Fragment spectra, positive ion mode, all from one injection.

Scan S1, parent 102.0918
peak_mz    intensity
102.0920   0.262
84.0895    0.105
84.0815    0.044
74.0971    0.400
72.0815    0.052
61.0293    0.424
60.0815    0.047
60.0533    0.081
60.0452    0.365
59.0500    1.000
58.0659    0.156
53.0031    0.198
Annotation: Best ion formula, uncertain: C5H12NO+. Estimated probability 0.90. Observed at 340 s.
Peak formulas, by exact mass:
  58.0659 C3H8N+ loss of C2H4O
  59.0500 C3H7O+ loss of C2H5N
  60.0452 C2H6NO+ loss of C3H6
  60.0815 C3H10N+ loss of C2H2O
  72.0815 C4H10N+ loss of CH2O
  74.0971 C4H12N+ loss of CO
  84.0815 C5H10N+ loss of H2O
  102.0920 precursor

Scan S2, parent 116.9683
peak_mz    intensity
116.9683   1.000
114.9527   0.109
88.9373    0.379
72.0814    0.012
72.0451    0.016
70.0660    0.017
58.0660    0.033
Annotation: Likely inorganic or metal-containing ion. Estimated probability 0.80. Observed at 341 s.

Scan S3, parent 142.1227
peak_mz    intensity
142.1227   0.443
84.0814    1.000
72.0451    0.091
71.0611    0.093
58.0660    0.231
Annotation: C8H16NO+; most likely C8H15NO as [M+H]+. No structure assigned. Estimated probability 0.72. Observed at 341 s.
Peak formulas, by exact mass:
  58.0660 C3H8N+ loss of C5H8O
  72.0451 C3H6NO+ loss of C5H10
  84.0814 C5H10N+ loss of C3H6O
  142.1227 precursor

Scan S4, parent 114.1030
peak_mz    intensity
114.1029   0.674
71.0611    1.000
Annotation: C5H12N3+; most likely C5H11N3 as [M+H]+. No structure assigned. Estimated probability 0.71. Observed at 342 s.
Peak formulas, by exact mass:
  71.0611 C3H7N2+ loss of C2H5N
  114.1029 precursor

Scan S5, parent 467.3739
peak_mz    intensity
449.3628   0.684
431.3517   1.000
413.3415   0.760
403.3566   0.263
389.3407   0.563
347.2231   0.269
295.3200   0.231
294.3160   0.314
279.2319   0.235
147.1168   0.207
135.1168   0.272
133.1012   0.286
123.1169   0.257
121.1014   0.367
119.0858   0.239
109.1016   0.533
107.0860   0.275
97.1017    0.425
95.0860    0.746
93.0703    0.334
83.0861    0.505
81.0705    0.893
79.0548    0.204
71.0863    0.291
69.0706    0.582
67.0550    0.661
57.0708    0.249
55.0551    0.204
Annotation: Ion formula C28H51O5+; adduct and structure open. Estimated probability 0.91. Observed at 346 s.
Peak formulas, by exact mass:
  55.0551 C4H7+
  57.0708 C4H9+
  67.0550 C5H7+
  69.0706 C5H9+
  71.0863 C5H11+
  79.0548 C6H7+
  81.0705 C6H9+
  83.0861 C6H11+
  93.0703 C7H9+
  95.0860 C7H11+
  97.1017 C7H13+
  107.0860 C8H11+
  109.1016 C8H13+
  119.0858 C9H11+
  121.1014 C9H13+
  123.1169 C9H15+
  133.1012 C10H13+
  135.1168 C10H15+
  147.1168 C11H15+
  279.2319 C18H31O2+
  449.3628 C28H49O4+ loss of H2O

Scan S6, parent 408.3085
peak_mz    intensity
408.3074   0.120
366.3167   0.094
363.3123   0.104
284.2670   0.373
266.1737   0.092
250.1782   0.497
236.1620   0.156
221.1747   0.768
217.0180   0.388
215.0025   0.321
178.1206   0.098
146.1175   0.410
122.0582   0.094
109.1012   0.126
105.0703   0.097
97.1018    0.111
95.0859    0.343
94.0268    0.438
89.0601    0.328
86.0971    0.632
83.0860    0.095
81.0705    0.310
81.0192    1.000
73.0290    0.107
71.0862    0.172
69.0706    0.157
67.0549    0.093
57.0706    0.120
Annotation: Fragments with one fitting formula: 109.1012 C8H13+, 105.0703 C8H9+, 97.1018 C7H13+, 95.0859 C7H11+, 89.0601 C4H9O2+, 86.0971 C5H12N+, 83.0860 C6H11+, 81.0705 C6H9+, 73.0290 C3H5O2+, 71.0862 C5H11+, 69.0706 C5H9+, 67.0549 C5H7+. Possible markers: 89.0601 (polyethylene glycol unit), 86.0971 (leucine or isoleucine immonium). Observed at 348 s.

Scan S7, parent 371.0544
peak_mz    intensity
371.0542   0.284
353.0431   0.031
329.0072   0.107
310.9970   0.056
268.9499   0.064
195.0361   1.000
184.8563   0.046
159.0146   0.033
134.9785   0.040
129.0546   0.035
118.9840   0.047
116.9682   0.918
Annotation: Likely metal adduct ion. Estimated probability 0.78. Observed at 349 s.

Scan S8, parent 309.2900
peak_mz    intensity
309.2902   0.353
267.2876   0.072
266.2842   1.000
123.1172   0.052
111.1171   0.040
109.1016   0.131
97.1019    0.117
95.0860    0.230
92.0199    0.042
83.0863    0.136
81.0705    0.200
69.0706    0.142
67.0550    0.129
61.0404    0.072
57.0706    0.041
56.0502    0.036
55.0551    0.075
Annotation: Ion formula C19H37N2O+; adduct and structure open. Likely class: Carboximidic acids and derivatives. Estimated probability 0.95. Observed at 349 s.
Peak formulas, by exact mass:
  55.0551 C4H7+
  57.0706 C4H9+
  67.0550 C5H7+
  69.0706 C5H9+
  81.0705 C6H9+
  83.0863 C6H11+
  95.0860 C7H11+
  97.1019 C7H13+
  109.1016 C8H13+
  123.1172 C9H15+
  309.2902 precursor

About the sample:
Organism: Homo sapiens
Acquired on: Q-Exactive MS
Study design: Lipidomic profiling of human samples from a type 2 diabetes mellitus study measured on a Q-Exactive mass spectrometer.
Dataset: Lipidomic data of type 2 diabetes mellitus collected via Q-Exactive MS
